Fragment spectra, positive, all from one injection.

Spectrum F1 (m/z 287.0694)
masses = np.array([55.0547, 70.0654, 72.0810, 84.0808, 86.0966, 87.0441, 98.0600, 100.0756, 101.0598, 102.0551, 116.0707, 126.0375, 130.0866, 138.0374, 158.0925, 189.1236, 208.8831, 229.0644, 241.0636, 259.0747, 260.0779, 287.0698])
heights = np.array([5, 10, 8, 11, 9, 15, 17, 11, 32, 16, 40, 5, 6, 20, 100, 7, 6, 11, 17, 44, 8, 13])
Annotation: Tentative composition C11H15N2O5S+. A better scan would help confirm this. Estimated probability 0.88. Retention 45 s.
Annotated peaks: 55.0547 C4H7+; 70.0654 C4H8N+; 72.0810 C4H10N+; 84.0808 C5H10N+; 86.0966 C5H12N+; 87.0441 C4H7O2+; 98.0600 C5H8NO+ (loss of C6H7NO4S); 100.0756 C5H10NO+ (loss of C6H5NO4S); 101.0598 C5H9O2+ (loss of C6H6N2O3S); 102.0551 C4H8NO2+ (loss of C7H7NO3S); 116.0707 C5H10NO2+ (loss of C6H5NO3S); 126.0375 C6H8NS+ (loss of C5H7NO5); 130.0866 C6H12NO2+ (loss of C5H3NO3S); 138.0374 C7H8NS+ (loss of C4H7NO5); 229.0644 C9H13N2O3S+ (loss of C2H2O2); 241.0636 C10H13N2O3S+ (loss of CH2O2); 259.0747 C10H15N2O4S+ (loss of CO); 287.0698 C11H15N2O5S+ (precursor)

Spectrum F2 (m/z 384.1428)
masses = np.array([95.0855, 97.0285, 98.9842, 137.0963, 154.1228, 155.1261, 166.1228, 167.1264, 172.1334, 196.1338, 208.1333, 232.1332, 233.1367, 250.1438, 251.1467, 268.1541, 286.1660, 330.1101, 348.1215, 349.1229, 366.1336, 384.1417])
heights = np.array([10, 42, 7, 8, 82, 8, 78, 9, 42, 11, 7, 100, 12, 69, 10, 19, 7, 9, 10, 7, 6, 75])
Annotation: By mass alone: 172.1334 C9H18NO2+, 166.1228 C10H16NO+, 154.1228 C9H16NO+, 137.0963 C9H13O+, 97.0285 C5H5O2+, 95.0855 C7H11+. Formula: undetermined. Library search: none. Retention 72 s.

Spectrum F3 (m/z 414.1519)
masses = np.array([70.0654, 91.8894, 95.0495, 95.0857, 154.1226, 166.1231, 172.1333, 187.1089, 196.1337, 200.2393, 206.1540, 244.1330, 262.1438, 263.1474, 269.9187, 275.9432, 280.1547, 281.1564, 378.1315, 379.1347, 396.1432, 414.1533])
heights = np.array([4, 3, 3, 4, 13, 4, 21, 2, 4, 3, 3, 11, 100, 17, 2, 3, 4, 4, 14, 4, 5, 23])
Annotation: Precursor loses 2 H2O to 378.1315. By mass alone: 172.1333 C9H18NO2+, 154.1226 C9H16NO+. Formula candidates: C18H28N3O4S2+, score 0.28; C20H25NNaO7+, score 0.10. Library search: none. Retention 71 s.

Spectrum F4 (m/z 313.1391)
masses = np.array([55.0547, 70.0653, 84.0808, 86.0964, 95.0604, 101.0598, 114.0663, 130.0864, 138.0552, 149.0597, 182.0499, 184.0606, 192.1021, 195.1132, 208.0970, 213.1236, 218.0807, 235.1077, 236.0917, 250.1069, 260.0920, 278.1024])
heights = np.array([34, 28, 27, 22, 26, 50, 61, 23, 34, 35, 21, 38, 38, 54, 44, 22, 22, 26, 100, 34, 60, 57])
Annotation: Tentative composition C14H21N2O6+. A better scan would help confirm this. Estimated probability 0.72. Retention 37 s.
Annotated peaks: 55.0547 C4H7+; 70.0653 C4H8N+; 84.0808 C5H10N+; 86.0964 C5H12N+; 95.0604 C5H7N2+; 101.0598 C5H9O2+; 130.0864 C6H12NO2+ (loss of C8H9NO4); 138.0552 C7H8NO2+ (loss of C7H13NO4); 149.0597 C9H9O2+ (loss of C5H12N2O4); 184.0606 C8H10NO4+ (loss of C6H11NO2); 192.1021 C11H14NO2+ (loss of C3H7NO4); 195.1132 C10H15N2O2+ (loss of C4H6O4); 208.0970 C11H14NO3+ (loss of C3H7NO3); 213.1236 C10H17N2O3+ (loss of C4H4O3); 218.0807 C12H12NO3+ (loss of C2H9NO3); 235.1077 C12H15N2O3+ (loss of C2H6O3); 236.0917 C12H14NO4+ (loss of C2H7NO2); 250.1069 C13H16NO4+ (loss of CH5NO2); 260.0920 C14H14NO4+ (loss of 2 H2O + NH3); 278.1024 C14H16NO5+ (loss of H2O + NH3)

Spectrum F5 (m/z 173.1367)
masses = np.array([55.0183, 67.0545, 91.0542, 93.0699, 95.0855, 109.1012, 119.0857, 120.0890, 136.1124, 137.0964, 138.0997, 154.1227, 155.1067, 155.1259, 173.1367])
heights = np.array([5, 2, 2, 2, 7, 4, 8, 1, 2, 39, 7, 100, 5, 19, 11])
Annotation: [M+H]+ of C9H17NO2, probably gabapentin, NCC1(CC(=O)O)CCCCC1. What was isolated is the M+1 isotope of that ion. Estimated probability 0.82. Retention 69 s.

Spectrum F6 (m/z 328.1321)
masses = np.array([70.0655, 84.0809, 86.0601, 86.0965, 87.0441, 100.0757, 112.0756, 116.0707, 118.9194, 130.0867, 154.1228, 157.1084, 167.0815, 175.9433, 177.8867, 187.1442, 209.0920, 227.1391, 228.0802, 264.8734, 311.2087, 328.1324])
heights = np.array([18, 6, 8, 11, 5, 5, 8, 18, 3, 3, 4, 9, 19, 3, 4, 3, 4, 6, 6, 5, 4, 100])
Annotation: By mass alone: 167.0815 C8H11N2O2+, 154.1228 C9H16NO+, 130.0867 C6H12NO2+, 116.0707 C5H10NO2+, 112.0756 C6H10NO+, 100.0757 C5H10NO+, 87.0441 C4H7O2+, 86.0965 C5H12N+, 86.0601 C4H8NO+, 84.0809 C5H10N+, 70.0655 C4H8N+. Commonly read as 86.0965 (leucine or isoleucine immonium), 84.0809 (lysine or pipecolate immonium), 70.0655 (proline immonium), though other structures fit. Formula: undetermined. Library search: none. Retention 53 s.

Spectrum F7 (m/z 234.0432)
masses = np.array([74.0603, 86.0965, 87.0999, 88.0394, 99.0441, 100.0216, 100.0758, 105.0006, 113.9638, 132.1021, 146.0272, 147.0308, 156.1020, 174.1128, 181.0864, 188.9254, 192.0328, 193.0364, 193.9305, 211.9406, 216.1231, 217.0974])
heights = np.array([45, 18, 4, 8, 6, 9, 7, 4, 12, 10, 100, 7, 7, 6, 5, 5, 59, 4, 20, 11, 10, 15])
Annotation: Ion C8H12NO5S+, likely [M+H]+ of C8H11NO5S; structure open. Likely class: Carboxylic acids and derivatives. Estimated probability 0.89. Retention 39 s.
Ranked candidates for C8H11NO5S [M+H]+: 3-acetyl-2-methyl-1,3-thiazolidine-2,4-dicarboxylic acid, CC(=O)N1C(C(=O)O)CSC1(C)C(=O)O, p=0.43; 3-acetylsulfanyl-2-(2-oxopropanoylamino)propanoic acid, CC(=O)SCC(NC(=O)C(C)=O)C(=O)O, p=0.04; not listed, p=0.53
Annotated peaks: 74.0603 C3H8NO+ (loss of C5H4O4S); 86.0965 C5H12N+ (loss of C3O5S); 88.0394 C3H6NO2+ (loss of C5H6O3S); 99.0441 C5H7O2+ (loss of C3H5NO3S); 100.0216 C4H6NS+ (loss of C4H6O5); 100.0758 C5H10NO+ (loss of C3H2O4S); 105.0006 C3H5O2S+ (loss of C5H7NO3); 113.9638 C3NO2S+ (loss of C5H12O3); 146.0272 C5H8NO2S+ (loss of C3H4O3); 192.0328 C6H10NO4S+ (loss of C2H2O)

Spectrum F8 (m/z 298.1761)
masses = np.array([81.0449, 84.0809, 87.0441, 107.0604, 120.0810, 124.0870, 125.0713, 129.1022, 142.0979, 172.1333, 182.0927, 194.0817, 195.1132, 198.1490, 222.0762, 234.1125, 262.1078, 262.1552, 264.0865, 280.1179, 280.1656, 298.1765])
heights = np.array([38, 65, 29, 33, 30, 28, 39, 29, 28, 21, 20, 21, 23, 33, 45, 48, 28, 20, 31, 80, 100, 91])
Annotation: Ion C14H24N3O4+, likely [M+H]+ of C14H23N3O4; structure open. Estimated probability 0.81. Retention 45 s.
Ranked candidates for C14H23N3O4 [M+H]+: O=C(O)CCCCCCC(=O)NC(CO)Cc1cnc[nH]1 (in silico), p=0.21; not listed, p=0.79
Annotated peaks: 81.0449 C4H5N2+; 84.0809 C5H10N+; 87.0441 C4H7O2+; 107.0604 C6H7N2+ (loss of C8H17NO4); 120.0810 C8H10N+ (loss of C6H14N2O4); 124.0870 C6H10N3+ (loss of C8H14O4); 125.0713 C6H9N2O+ (loss of C8H15NO3); 129.1022 C6H13N2O+ (loss of C8H11NO3); 142.0979 C6H12N3O+ (loss of C8H12O3); 172.1333 C9H18NO2+ (loss of C5H6N2O2); 182.0927 C8H12N3O2+ (loss of C6H12O2); 194.0817 C10H12NO3+ (loss of C4H12N2O); 195.1132 C10H15N2O2+ (loss of C4H9NO2); 198.1490 C11H20NO2+ (loss of C3H4N2O2); 234.1125 C13H16NO3+ (loss of CH8N2O); 262.1552 C14H20N3O2+ (loss of 2 H2O); 280.1656 C14H22N3O3+ (loss of H2O); 298.1765 C14H24N3O4+ (precursor)

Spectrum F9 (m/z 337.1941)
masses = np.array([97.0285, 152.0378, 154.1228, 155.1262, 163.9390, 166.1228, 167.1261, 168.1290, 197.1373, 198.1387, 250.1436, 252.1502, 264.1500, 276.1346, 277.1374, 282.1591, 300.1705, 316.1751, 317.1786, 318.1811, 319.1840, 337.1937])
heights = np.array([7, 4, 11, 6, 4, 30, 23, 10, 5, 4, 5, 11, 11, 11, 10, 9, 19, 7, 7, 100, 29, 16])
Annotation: By mass alone: 166.1228 C10H16NO+, 154.1228 C9H16NO+, 97.0285 C5H5O2+. Formula: undetermined. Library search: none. Retention 76 s.

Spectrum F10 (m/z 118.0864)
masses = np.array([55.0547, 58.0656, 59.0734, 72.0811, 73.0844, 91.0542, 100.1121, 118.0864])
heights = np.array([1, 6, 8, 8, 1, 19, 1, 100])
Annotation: Ion formula C5H12NO2+; adduct and structure open. Estimated probability 1.00. Retention 67 s.
Annotated peaks: 55.0547 C4H7+ (loss of CH5NO2); 58.0656 C3H8N+ (loss of C2H4O2); 72.0811 C4H10N+ (loss of CH2O2); 118.0864 C5H12NO2+ (precursor)

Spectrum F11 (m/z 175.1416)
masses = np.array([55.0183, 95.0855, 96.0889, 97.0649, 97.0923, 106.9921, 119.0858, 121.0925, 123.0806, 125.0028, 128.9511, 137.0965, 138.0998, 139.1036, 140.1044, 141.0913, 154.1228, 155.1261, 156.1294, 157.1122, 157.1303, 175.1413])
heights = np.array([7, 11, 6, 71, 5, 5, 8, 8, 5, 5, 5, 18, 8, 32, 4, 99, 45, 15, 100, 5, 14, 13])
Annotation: Formula: undetermined. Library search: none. Retention 68 s.

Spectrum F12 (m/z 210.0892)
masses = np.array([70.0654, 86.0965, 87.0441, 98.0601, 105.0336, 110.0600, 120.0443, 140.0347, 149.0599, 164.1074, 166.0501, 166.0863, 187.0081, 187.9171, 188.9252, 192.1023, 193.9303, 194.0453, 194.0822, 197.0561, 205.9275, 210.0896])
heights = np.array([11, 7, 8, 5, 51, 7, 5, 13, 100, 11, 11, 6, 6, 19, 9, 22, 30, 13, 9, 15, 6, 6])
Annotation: By mass alone: 140.0347 C6H6NO3+, 110.0600 C6H8NO+, 87.0441 C4H7O2+, 86.0965 C5H12N+, 70.0654 C4H8N+. Formula: undetermined. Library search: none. Retention 72 s.

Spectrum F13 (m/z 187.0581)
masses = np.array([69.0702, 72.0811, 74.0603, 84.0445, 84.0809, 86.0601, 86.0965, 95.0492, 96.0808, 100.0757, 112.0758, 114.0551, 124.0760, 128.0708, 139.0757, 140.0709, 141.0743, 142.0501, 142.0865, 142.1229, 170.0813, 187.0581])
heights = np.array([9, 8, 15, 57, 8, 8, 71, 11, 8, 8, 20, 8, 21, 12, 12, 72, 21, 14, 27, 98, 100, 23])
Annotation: By mass alone: 142.0501 C6H8NO3+, 114.0551 C5H8NO2+, 84.0445 C4H6NO+. Commonly read as 84.0445 (glutamate or glutamine fragment), though other structures fit. Formula: undetermined. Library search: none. Retention 24 s.

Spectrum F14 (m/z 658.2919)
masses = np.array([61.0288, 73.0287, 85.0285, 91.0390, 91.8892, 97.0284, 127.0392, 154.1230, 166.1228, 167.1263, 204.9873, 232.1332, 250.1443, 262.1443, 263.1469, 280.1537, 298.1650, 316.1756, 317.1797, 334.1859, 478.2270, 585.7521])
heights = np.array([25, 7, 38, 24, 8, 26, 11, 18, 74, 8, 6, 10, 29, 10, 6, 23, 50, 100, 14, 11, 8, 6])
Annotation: Ion C27H48NO17+, likely [M+H]+ of C27H47NO17; structure open. Estimated probability 0.87. Retention 48 s.
Annotated peaks: 61.0288 C2H5O2+; 73.0287 C3H5O2+; 85.0285 C4H5O2+; 91.0390 C3H7O3+; 97.0284 C5H5O2+; 127.0392 C6H7O3+; 154.1230 C9H16NO+; 166.1228 C10H16NO+; 232.1332 C14H18NO2+; 250.1443 C14H20NO3+; 262.1443 C15H20NO3+; 298.1650 C15H24NO5+; 316.1756 C15H26NO6+; 334.1859 C15H28NO7+

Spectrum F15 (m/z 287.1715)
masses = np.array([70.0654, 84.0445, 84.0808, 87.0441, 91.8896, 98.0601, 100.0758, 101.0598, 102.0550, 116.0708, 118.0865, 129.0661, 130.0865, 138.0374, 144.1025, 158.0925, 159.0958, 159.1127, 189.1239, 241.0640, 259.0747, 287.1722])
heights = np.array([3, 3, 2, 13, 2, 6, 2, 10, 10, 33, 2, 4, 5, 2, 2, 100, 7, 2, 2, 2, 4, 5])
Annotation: Ion formula C12H23N4O4+; adduct and structure open. A better scan would help confirm this. Estimated probability 0.95. Retention 48 s.
Annotated peaks: 87.0441 C4H7O2+; 98.0601 C5H8NO+ (loss of C7H15N3O3); 101.0598 C5H9O2+ (loss of C7H14N4O2); 102.0550 C4H8NO2+ (loss of C8H15N3O2); 116.0708 C5H10NO2+ (loss of C7H13N3O2); 130.0865 C6H12NO2+ (loss of C6H11N3O2); 158.0925 C6H12N3O2+ (loss of C6H11NO2); 287.1722 C12H23N4O4+ (precursor)

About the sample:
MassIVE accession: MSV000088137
